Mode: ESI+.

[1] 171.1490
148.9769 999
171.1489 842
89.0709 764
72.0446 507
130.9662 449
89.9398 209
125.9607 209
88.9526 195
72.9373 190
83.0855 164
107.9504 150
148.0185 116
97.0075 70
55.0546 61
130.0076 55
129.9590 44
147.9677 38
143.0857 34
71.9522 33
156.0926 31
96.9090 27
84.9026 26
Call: Best ion formula, uncertain: C9H19N2O+. Elutes at 4.0 min.

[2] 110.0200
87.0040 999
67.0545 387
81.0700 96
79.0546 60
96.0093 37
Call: Reads as magnesium adduct ion (MgC2H4N3O+). A better scan would help confirm this. Elutes at 3.8 min.

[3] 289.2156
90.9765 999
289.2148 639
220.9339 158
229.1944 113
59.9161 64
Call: Composition C19H29O2+; not identified further. A better scan would help confirm this. Some main peaks are unassigned, so the spectrum may be mixed. Elutes at 4.0 min.

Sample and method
Organism or sample type: Rattus
Mass spectrometer: Q Exactive
Study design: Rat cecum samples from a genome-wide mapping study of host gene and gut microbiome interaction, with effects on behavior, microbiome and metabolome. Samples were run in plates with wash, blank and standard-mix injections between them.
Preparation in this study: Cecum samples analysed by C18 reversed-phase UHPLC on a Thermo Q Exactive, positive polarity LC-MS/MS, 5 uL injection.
Material: cecum
Method: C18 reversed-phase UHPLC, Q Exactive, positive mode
Title: SEED - Rat Cecum
Tags: SEED, CMI, rat, cecum
Accession: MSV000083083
